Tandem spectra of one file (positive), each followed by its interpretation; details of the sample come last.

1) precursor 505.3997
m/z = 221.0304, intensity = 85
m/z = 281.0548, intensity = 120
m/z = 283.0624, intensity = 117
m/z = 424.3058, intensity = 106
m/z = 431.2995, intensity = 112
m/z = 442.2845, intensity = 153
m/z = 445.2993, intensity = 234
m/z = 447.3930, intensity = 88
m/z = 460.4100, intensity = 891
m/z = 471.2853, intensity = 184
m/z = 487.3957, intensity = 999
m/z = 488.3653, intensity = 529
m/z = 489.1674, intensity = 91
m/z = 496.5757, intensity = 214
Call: Ion formula probably C30H53N2O4+. RT = 48.8 min

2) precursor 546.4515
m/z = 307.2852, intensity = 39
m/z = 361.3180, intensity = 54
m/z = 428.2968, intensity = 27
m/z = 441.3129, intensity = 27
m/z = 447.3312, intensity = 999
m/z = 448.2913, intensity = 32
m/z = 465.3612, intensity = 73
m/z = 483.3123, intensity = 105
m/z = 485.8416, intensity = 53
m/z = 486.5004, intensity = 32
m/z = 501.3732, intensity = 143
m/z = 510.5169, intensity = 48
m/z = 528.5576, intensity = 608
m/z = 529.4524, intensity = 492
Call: The ion is C34H60NO4+. This scan alone may not settle the call. RT = 48.9 min

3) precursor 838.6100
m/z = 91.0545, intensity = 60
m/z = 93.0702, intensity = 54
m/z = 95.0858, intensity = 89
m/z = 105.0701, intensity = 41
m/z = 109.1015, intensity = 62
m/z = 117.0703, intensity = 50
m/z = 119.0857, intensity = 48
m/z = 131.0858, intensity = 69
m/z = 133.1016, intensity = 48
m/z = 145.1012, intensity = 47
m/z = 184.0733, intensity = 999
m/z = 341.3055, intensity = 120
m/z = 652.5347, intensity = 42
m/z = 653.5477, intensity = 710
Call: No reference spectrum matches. No confident formula. By mass alone: 131.0858 C10H11+, 117.0703 C9H9+, 109.1015 C8H13+, 95.0858 C7H11+, 93.0702 C7H9+, 91.0545 C7H7+. RT = 49.1 min

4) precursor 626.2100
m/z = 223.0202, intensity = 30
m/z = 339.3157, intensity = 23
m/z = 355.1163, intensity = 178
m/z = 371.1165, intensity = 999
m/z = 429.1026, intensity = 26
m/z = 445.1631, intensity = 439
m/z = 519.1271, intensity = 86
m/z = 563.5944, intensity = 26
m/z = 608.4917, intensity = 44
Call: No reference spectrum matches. Formula candidates: C38H32N3O4S+ (score 0.12, explains 68%). RT = 49.2 min

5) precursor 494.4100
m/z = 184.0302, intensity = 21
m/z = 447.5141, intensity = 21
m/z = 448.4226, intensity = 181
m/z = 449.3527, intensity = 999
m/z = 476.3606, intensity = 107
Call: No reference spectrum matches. Formula candidates: C32H52N3O+ (score 0.17, explains 54%). Neutral losses: C2H7N to 449.3527. RT = 49.2 min

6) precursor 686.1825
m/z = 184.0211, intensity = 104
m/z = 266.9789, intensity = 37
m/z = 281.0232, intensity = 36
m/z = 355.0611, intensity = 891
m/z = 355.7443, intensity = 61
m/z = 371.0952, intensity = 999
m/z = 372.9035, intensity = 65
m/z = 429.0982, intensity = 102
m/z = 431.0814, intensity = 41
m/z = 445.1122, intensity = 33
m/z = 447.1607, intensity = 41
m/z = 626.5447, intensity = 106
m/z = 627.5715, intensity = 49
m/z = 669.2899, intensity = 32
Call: Likely siloxane background ion. This scan alone may not settle the call. Estimated probability 0.93. RT = 49.3 min

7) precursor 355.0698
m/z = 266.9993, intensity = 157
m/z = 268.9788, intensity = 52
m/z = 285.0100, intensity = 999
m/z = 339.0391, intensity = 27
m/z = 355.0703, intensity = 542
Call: Likely siloxane background ion. Estimated probability 0.95. RT = 49.5 min

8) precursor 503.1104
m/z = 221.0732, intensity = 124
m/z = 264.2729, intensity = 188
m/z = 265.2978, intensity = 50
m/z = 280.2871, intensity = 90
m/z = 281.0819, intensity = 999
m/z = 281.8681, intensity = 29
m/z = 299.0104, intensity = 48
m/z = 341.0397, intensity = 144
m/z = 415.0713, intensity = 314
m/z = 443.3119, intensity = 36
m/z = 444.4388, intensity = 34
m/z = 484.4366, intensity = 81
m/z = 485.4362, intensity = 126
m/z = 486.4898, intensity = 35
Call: Likely siloxane background ion. This scan alone may not settle the call. Estimated probability 0.93. RT = 49.7 min

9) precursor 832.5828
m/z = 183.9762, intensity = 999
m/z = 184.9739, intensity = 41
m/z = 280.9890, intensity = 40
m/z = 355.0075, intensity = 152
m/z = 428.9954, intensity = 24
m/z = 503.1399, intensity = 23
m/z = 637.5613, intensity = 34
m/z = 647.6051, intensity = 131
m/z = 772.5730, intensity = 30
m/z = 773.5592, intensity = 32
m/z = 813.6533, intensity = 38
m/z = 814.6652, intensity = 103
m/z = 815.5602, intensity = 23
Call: Ion formula probably C48H83NO8P+. This scan alone may not settle the call. Estimated probability 0.76. RT = 49.9 min

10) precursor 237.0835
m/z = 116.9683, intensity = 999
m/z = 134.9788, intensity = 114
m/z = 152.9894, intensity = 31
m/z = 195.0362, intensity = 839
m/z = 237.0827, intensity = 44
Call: Probably not a sample metabolite as such: calcium adduct ion, CaC8H21O3S+. Estimated probability 0.93. RT = 50.1 min

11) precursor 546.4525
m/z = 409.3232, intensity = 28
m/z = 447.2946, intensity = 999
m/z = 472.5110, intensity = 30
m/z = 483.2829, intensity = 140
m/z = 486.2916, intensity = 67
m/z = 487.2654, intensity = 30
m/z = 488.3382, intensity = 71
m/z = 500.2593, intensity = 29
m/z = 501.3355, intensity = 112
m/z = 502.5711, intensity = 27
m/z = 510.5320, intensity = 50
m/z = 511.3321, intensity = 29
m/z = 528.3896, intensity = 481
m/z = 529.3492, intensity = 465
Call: Ion formula probably C34H60NO4+. This scan alone may not settle the call. Some main peaks are unassigned, so the spectrum may be mixed. RT = 50.1 min

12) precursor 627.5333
m/z = 91.0545, intensity = 190, ann = C7H7+
m/z = 93.0702, intensity = 135, ann = C7H9+
m/z = 95.0858, intensity = 375, ann = C7H11+
m/z = 97.1015, intensity = 118, ann = C7H13+
m/z = 105.0701, intensity = 189, ann = C8H9+
m/z = 109.1015, intensity = 223, ann = C8H13+
m/z = 119.0857, intensity = 283, ann = C9H11+
m/z = 123.1170, intensity = 117, ann = C9H15+
m/z = 133.1014, intensity = 155, ann = C10H13+
m/z = 203.1796, intensity = 212, ann = C15H23+
m/z = 237.0795, intensity = 643
m/z = 238.0800, intensity = 341
m/z = 341.3055, intensity = 999, ann = C21H41O3+
m/z = 627.5365, intensity = 324, ann = C41H71O4+ precursor
Call: Ion formula probably C41H71O4+. Estimated probability 0.69. RT = 50.2 min

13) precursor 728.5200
m/z = 146.9819, intensity = 999, ann = C2H5NaO4P+
m/z = 184.0734, intensity = 106
m/z = 413.2064, intensity = 30
m/z = 441.2378, intensity = 23
m/z = 523.4720, intensity = 488
m/z = 545.4545, intensity = 864
m/z = 669.4467, intensity = 646, ann = C35H67NaO8P+ loss of C3H9N
m/z = 728.5203, intensity = 413, ann = C38H76NNaO8P+ precursor
Call: Ion C38H76NNaO8P+, likely [M+Na]+ of C38H76NO8P; structure open. Class: Glycerophospholipids. Estimated probability 0.90. RT = 50.3 min

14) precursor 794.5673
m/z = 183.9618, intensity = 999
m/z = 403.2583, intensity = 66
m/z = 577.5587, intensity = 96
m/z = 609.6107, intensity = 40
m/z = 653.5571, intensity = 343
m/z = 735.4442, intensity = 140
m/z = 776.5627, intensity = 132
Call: Ion formula probably C45H81NO8P+. Some main peaks are unassigned, so the spectrum may be mixed. RT = 50.3 min

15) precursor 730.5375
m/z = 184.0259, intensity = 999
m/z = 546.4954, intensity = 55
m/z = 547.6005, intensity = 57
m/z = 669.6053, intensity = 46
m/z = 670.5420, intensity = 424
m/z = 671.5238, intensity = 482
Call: Ion formula probably C40H77NO8P+. This scan alone may not settle the call. Some main peaks are unassigned, so the spectrum may be mixed. RT = 50.5 min

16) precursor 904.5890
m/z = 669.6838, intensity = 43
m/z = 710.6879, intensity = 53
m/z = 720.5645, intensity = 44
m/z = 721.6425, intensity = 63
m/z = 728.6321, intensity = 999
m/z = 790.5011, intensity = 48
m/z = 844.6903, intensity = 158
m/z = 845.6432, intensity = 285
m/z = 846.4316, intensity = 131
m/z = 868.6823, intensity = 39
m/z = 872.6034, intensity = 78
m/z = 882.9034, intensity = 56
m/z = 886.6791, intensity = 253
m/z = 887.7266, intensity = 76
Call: Ion formula probably C47H87NO13P+. This scan alone may not settle the call. RT = 50.5 min

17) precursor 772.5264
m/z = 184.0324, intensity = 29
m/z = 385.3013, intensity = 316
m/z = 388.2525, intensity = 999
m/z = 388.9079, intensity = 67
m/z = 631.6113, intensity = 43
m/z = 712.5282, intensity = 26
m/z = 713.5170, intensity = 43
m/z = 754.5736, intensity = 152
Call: The ion is C45H75NO7P+. Class: Glycerophospholipids. This scan alone may not settle the call. Estimated probability 0.97. RT = 51.0 min

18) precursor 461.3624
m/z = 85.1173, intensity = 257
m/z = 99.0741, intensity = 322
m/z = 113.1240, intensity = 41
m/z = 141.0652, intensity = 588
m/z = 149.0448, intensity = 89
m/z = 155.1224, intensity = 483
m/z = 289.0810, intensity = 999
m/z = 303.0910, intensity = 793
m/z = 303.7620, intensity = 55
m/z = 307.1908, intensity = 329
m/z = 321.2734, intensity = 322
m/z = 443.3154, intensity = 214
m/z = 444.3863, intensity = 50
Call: The ion is C29H49O4+. This scan alone may not settle the call. Some main peaks are unassigned, so the spectrum may be mixed. RT = 51.1 min

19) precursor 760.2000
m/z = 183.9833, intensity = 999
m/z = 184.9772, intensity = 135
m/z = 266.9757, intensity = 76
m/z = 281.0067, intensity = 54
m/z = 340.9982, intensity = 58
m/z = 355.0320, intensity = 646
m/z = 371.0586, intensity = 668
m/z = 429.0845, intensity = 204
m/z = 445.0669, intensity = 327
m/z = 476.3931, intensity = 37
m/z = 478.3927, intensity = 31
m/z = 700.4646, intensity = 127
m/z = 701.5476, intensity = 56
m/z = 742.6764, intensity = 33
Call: Likely siloxane background ion. This scan alone may not settle the call. Estimated probability 0.93. RT = 51.4 min

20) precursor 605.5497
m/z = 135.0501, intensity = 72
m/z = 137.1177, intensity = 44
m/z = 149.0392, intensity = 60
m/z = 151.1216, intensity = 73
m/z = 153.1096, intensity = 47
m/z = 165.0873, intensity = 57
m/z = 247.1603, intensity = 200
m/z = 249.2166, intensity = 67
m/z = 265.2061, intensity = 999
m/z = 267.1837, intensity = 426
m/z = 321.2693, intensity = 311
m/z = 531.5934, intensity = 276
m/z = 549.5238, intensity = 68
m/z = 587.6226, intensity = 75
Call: The ion is C39H73O4+. This scan alone may not settle the call. RT = 51.7 min

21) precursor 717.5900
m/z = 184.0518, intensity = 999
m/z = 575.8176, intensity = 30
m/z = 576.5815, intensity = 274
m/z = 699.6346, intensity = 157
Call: A weak lead: PE-Cer 38:1;O2, C40H81N2O6P, [M+H]+. Estimated probability 0.56. RT = 52.0 min

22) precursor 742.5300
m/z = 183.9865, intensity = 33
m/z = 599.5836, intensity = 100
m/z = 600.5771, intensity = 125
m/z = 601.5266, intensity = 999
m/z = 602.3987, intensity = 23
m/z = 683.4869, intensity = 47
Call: Ion formula probably C41H75NO8P+. What was isolated is the M+2 isotope of that ion. RT = 52.2 min

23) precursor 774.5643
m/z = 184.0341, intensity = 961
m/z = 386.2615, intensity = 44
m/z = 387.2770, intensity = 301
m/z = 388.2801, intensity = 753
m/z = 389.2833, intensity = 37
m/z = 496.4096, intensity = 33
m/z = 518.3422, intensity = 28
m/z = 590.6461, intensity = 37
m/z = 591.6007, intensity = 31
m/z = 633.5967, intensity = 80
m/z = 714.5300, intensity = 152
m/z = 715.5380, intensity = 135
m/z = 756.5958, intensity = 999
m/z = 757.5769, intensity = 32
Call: Ion formula probably C42H81NO9P+. This scan alone may not settle the call. RT = 52.4 min

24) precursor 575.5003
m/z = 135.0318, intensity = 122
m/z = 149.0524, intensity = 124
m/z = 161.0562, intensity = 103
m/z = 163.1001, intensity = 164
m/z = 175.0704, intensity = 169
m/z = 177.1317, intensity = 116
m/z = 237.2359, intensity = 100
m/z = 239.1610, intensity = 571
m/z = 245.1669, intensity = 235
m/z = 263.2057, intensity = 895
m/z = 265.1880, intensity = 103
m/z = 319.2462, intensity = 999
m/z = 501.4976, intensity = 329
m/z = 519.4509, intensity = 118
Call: The ion is C37H67O4+. This scan alone may not settle the call. Some main peaks are unassigned, so the spectrum may be mixed. RT = 52.6 min

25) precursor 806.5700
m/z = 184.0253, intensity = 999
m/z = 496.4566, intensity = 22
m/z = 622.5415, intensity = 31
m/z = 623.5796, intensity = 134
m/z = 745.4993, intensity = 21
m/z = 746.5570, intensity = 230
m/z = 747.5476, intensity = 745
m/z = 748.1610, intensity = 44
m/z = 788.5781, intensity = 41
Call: Ion formula probably C46H81NO8P+. This scan alone may not settle the call. RT = 53.0 min

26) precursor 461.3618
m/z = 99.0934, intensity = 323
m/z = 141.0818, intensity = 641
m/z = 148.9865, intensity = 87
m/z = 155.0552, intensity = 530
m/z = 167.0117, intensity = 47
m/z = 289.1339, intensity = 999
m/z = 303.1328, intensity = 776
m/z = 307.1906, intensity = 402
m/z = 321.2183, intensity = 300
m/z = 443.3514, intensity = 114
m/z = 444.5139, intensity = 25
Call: Ion formula probably C29H49O4+. This scan alone may not settle the call. Some main peaks are unassigned, so the spectrum may be mixed. RT = 53.4 min

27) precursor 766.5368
m/z = 91.0544, intensity = 94, ann = C7H7+
m/z = 93.0700, intensity = 84, ann = C7H9+
m/z = 95.0857, intensity = 177, ann = C7H11+
m/z = 105.0700, intensity = 92, ann = C8H9+
m/z = 109.1013, intensity = 100, ann = C8H13+
m/z = 119.0856, intensity = 127, ann = C9H11+
m/z = 121.1013, intensity = 121, ann = C9H13+
m/z = 133.1012, intensity = 94, ann = C10H13+
m/z = 184.0732, intensity = 484, ann = C5H15NO4P+
m/z = 203.1792, intensity = 139, ann = C15H23+
m/z = 264.2686, intensity = 157, ann = C18H34N+
m/z = 265.2526, intensity = 106, ann = C18H33O+
m/z = 339.2896, intensity = 770, ann = C21H39O3+
m/z = 625.5184, intensity = 999
Call: The ion is C43H77NO8P+. Class: Glycerophospholipids. Estimated probability 0.99. RT = 53.6 min

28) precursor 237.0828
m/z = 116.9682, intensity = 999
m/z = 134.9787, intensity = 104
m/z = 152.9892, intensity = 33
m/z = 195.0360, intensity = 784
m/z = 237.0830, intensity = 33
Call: Probably not a sample metabolite as such: calcium adduct ion, CaC8H21O3S+. Estimated probability 0.93. RT = 53.6 min

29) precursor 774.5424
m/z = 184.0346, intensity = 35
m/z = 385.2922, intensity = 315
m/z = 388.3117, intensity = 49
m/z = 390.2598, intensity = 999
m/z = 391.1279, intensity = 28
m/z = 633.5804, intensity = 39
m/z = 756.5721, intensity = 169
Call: The ion is C45H77NO7P+. This scan alone may not settle the call. RT = 53.7 min

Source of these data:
Sample origin: Mus musculus
Mass spectrometer: LTQ Orbitrap Velos
Preparation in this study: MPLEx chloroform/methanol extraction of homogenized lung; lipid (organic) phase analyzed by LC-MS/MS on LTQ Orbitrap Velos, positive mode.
This injection: material: lung; method: lipidomics LC-MS/MS positive mode, LTQ Orbitrap Velos; time: 4 days
Study: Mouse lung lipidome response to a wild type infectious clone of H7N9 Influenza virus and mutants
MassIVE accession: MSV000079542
